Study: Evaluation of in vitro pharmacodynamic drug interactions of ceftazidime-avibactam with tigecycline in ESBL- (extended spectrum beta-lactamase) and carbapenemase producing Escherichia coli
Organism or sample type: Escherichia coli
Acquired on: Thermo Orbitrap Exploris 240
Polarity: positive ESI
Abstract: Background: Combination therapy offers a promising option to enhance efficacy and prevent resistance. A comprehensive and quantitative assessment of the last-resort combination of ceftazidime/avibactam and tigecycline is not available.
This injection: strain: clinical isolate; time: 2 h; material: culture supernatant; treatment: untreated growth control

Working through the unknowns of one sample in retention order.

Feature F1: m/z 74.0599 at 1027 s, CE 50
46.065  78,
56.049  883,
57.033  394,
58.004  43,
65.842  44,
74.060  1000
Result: Likely formula C3H7NO ([M+H]+, ion C3H8NO+).
Candidates for C3H7NO [M+H]+, with the chance of each: Aminoacetone, CC(=O)CN: 0.39; Propanamide, CCC(N)=O: 0.09; 2-aminoprop-2-en-1-ol, C=C(N)CO: 0.03; not listed: 0.49
Assigned peaks: 74.060 = precursor; 57.033 = C3H5O+ (loss of NH3); 56.049 = C3H6N+ (loss of H2O); 46.065 = C2H8N+ (loss of CO)

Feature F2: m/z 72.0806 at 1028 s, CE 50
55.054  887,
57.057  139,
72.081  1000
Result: Ion formula C4H10N+; adduct and structure open.
Assigned peaks: 72.081 = precursor; 55.054 = C4H7+ (loss of NH3)

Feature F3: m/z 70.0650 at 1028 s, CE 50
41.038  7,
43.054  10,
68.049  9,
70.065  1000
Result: Ion formula C4H8N+; adduct and structure open.
Assigned peaks: 70.065 = precursor; 43.054 = C3H7+ (loss of HCN); 41.038 = C3H5+ (loss of CH3N)

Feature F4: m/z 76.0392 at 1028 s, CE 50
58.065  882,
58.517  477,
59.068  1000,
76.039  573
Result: Best ion formula, uncertain: C2H6NO2+. Some main peaks are unassigned, so the spectrum may be mixed.

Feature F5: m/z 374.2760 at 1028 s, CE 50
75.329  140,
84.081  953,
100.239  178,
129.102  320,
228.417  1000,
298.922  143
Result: Best ion formula, uncertain: C17H36N5O4+. Some main peaks are unassigned, so the spectrum may be mixed.

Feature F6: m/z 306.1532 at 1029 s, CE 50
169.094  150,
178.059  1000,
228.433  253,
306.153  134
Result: Best ion formula, uncertain: C12H21N5NaO3+.
Assigned peaks: 306.153 = precursor; 178.059 = C6H9N3NaO2+; 169.094 = C6H14N2NaO2+

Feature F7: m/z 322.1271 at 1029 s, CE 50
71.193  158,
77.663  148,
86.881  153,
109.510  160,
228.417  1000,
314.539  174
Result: Ion formula C12H21KN5O3+; adduct and structure open. Another ion of the same compound would help confirm this. Some main peaks are unassigned, so the spectrum may be mixed.

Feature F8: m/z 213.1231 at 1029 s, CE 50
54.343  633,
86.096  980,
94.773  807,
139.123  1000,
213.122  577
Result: Ion formula C10H17N2O3+; adduct and structure open.
Assigned peaks: 213.122 = precursor; 139.123 = C8H15N2+ (loss of C2H2O3); 86.096 = C5H12N+

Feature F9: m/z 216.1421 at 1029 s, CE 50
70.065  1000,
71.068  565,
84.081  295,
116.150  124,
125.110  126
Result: Likely formula C10H18N2O3 ([M+H]+, ion C10H19N2O3+). The selected precursor is its M+1 isotope peak. The spectrum may be mixed.

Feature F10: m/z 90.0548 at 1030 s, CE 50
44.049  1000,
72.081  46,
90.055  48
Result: [M+H]+ of C3H7NO2; best candidate, uncertain: Alanine, CC(N)C(=O)O.
Candidates for C3H7NO2 [M+H]+, with the chance of each: Alanine, CC(N)C(=O)O: 0.51; Sarcosine, CNCC(=O)O: 0.13; not listed: 0.36
Assigned peaks: 90.055 = precursor; 44.049 = C2H6N+ (loss of CH2O2)

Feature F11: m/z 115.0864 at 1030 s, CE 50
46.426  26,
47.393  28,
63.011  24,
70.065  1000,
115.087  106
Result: Ion formula C5H11N2O+; adduct and structure open. This scan alone may not settle the call.
Candidates, with the chance of each: Ornithine, NCCCC(N)C(=O)O as [M+H-H2O]+: 0.30; prolinamide, NC(=O)C1CCCN1 as [M+H]+: 0.08; 3-aminopiperidin-2-one, NC1CCCNC1=O as [M+H]+: 0.04; not listed: 0.58
Assigned peaks: 115.087 = precursor; 70.065 = C4H8N+ (loss of CH3NO)

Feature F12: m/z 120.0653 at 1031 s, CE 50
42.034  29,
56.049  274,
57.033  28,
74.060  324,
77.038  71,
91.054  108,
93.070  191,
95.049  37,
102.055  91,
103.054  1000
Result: Ion formula C4H10NO3+; adduct and structure open.

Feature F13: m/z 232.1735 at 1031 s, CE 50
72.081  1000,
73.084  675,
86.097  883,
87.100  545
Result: [M+H]+ of C11H22N2O3; a weak lead is ValylIsoleucine, CCC(C)C(NC(=O)C(N)C(C)C)C(=O)O or something close to it. The selected precursor is its M+1 isotope peak.

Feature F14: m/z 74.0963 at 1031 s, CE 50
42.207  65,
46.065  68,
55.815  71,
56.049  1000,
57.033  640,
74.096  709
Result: Best ion formula, uncertain: C4H12N+. The spectrum may be mixed.

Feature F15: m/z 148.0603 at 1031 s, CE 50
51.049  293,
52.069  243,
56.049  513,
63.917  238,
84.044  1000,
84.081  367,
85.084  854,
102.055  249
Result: Likely glutamic acid, NC(CCC(=O)O)C(=O)O (C5H9NO4, [M+H]+). The spectrum may be mixed.

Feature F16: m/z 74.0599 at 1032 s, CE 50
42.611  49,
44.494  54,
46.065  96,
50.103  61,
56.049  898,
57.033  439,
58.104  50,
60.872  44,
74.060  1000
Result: Likely formula C3H7NO ([M+H]+, ion C3H8NO+).
Candidates for C3H7NO [M+H]+, with the chance of each: Aminoacetone, CC(=O)CN: 0.39; Propanamide, CCC(N)=O: 0.09; 2-aminoprop-2-en-1-ol, C=C(N)CO: 0.03; not listed: 0.49
Assigned peaks: 74.060 = precursor; 57.033 = C3H5O+ (loss of NH3); 56.049 = C3H6N+ (loss of H2O); 46.065 = C2H8N+ (loss of CO)

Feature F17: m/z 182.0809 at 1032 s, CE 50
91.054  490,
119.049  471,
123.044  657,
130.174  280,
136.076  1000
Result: [M+H]+ of C9H11NO3; a weak lead is Tyrosine, NC(Cc1ccc(O)cc1)C(=O)O or something close to it.
Candidates for C9H11NO3 [M+H]+, with the chance of each: Tyrosine, NC(Cc1ccc(O)cc1)C(=O)O: 0.37; 3-Hydroxyphenylalanine, NC(Cc1cccc(O)c1)C(=O)O: 0.03; o-Tyrosine, NC(Cc1ccccc1O)C(=O)O: 0.03; not listed: 0.57
Assigned peaks: 136.076 = C8H10NO+ (loss of CH2O2); 123.044 = C7H7O2+ (loss of C2H5NO); 119.049 = C8H7O+ (loss of CH5NO2); 91.054 = C7H7+ (loss of C2H5NO3)

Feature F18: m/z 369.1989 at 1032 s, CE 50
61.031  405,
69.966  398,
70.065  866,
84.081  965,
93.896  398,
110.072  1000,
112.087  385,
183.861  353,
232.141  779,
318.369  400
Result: Likely formula C14H24N8O4 ([M+H]+, ion C14H25N8O4+).
Candidates for C14H24N8O4 [M+H]+, with the chance of each: NCC(=O)NC(CCCN=C(N)N)C(=O)NC(Cc1cnc[nH]1)C(=O)O: 0.06; NC(N)=NCCCC(N)C(=O)NCC(=O)NC(Cc1cnc[nH]1)C(=O)O: 0.04; not listed: 0.90
Assigned peaks: 232.141 = C8H18N5O3+; 112.087 = C5H10N3+; 110.072 = C5H8N3+; 84.081 = C5H10N+; 70.065 = C4H8N+

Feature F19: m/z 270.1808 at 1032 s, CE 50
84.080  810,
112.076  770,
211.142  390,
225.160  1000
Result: Ion formula C13H24N3O3+; adduct and structure open. This scan alone may not settle the call.
Assigned peaks: 225.160 = C12H21N2O2+ (loss of CH3NO); 112.076 = C6H10NO+; 84.080 = C5H10N+

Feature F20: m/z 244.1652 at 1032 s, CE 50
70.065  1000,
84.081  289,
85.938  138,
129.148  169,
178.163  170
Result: Best ion formula, uncertain: C11H22N3O3+. Likely class: Carboxylic acids and derivatives.
Candidates for C11H21N3O3 [M+H]+, with the chance of each: prolyllysine, NCCCCC(NC(=O)C1CCCN1)C(=O)O: 0.37; not listed: 0.63
Assigned peaks: 84.081 = C5H10N+; 70.065 = C4H8N+

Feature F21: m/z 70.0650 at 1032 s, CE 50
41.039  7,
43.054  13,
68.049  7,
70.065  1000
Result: Ion formula C4H8N+; adduct and structure open.
Assigned peaks: 70.065 = precursor; 43.054 = C3H7+ (loss of HCN); 41.039 = C3H5+ (loss of CH3N)

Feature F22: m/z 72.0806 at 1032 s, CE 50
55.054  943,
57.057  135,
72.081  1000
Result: Ion formula C4H10N+; adduct and structure open.
Assigned peaks: 72.081 = precursor; 55.054 = C4H7+ (loss of NH3)

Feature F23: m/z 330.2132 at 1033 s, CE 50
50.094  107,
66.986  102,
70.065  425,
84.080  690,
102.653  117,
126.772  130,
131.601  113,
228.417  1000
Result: Best ion formula, uncertain: C14H28N5O4+. This scan alone may not settle the call. Some main peaks are unassigned, so the spectrum may be mixed.

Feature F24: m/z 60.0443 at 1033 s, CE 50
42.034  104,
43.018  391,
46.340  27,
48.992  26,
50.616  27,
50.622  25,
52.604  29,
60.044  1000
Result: Ion formula C2H6NO+; adduct and structure open.
Assigned peaks: 60.044 = precursor; 43.018 = C2H3O+ (loss of NH3); 42.034 = C2H4N+ (loss of H2O)

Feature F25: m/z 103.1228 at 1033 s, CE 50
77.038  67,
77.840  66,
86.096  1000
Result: Likely Cadaverine, NCCCCCN (C5H14N2, [M+H]+).
Candidates for C5H14N2 [M+H]+, with the chance of each: Cadaverine, NCCCCCN: 0.86; not listed: 0.14
Assigned peaks: 86.096 = C5H12N+ (loss of NH3)

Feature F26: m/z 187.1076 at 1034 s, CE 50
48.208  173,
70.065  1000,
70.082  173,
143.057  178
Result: Likely formula C8H14N2O3 ([M+H]+, ion C8H15N2O3+). Likely class: Carboxylic acids and derivatives.
Candidates for C8H14N2O3 [M+H]+, with the chance of each: H-pro-ala-oh, CC(NC(=O)C1CCCN1)C(=O)O: 0.15; Alanyl-proline, CC(N)C(=O)N1CCCC1C(=O)O: 0.09; Methyl prolylglycinate, COC(=O)CNC(=O)C1CCCN1: 0.04; not listed: 0.72
Assigned peaks: 70.065 = C4H8N+

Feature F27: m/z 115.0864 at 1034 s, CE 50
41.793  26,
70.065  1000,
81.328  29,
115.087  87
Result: Ion formula C5H11N2O+; adduct and structure open. This scan alone may not settle the call.
Candidates, with the chance of each: Ornithine, NCCCC(N)C(=O)O as [M+H-H2O]+: 0.30; prolinamide, NC(=O)C1CCCN1 as [M+H]+: 0.06; 3-aminopiperidin-2-one, NC1CCCNC1=O as [M+H]+: 0.04; not listed: 0.60
Assigned peaks: 115.087 = precursor; 70.065 = C4H8N+ (loss of CH3NO)

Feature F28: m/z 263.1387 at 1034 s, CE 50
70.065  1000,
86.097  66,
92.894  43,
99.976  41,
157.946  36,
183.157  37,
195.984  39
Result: Best ion formula, uncertain: C14H19N2O3+.
Candidates for C14H18N2O3 [M+H]+, with the chance of each: Prolylyphenylalanine, O=C(O)C(Cc1ccccc1)NC(=O)C1CCCN1: 0.18; not listed: 0.82
Assigned peaks: 86.097 = C5H12N+; 70.065 = C4H8N+

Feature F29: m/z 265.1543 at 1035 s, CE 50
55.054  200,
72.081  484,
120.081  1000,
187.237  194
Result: [M+H]+ of C14H20N2O3; probably Valylphenylalanine, CC(C)C(N)C(=O)NC(Cc1ccccc1)C(=O)O or a near isomer.
Candidates for C14H20N2O3 [M+H]+, with the chance of each: Valylphenylalanine, CC(C)C(N)C(=O)NC(Cc1ccccc1)C(=O)O: 0.42; Phenylalanylvaline, CC(C)C(NC(=O)C(N)Cc1ccccc1)C(=O)O: 0.10; not listed: 0.48
Assigned peaks: 120.081 = C8H10N+; 72.081 = C4H10N+; 55.054 = C4H7+

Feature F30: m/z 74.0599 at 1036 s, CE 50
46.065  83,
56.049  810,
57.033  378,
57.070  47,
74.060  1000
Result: Likely formula C3H7NO ([M+H]+, ion C3H8NO+).
Candidates for C3H7NO [M+H]+, with the chance of each: Aminoacetone, CC(=O)CN: 0.39; Propanamide, CCC(N)=O: 0.09; 2-aminoprop-2-en-1-ol, C=C(N)CO: 0.03; not listed: 0.49
Assigned peaks: 74.060 = precursor; 57.033 = C3H5O+ (loss of NH3); 56.049 = C3H6N+ (loss of H2O); 46.065 = C2H8N+ (loss of CO)

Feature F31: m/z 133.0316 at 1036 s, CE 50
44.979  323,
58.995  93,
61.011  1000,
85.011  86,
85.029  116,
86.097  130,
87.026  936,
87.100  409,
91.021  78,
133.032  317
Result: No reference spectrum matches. Formula: undetermined. Neutral losses: CH2O2 to 87.026, CH4S to 85.029. Small ions: 85.029 C4H5O2+.

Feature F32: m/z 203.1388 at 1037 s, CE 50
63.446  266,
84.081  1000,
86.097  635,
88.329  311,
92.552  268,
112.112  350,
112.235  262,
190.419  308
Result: Ion formula C9H19N2O3+; adduct and structure open.
Assigned peaks: 112.112 = C7H14N+ (loss of C2H5NO3); 86.097 = C5H12N+; 84.081 = C5H10N+

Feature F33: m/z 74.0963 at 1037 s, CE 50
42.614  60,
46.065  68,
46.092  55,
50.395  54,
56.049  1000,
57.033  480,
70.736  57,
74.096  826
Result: Best ion formula, uncertain: C4H12N+. The spectrum may be mixed.

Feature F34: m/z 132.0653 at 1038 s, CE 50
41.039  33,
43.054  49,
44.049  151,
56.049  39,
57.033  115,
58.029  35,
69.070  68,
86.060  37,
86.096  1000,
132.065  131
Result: Ion formula C5H10NO3+; adduct and structure open. Some main peaks are unassigned, so the spectrum may be mixed. The spectrum may be mixed.
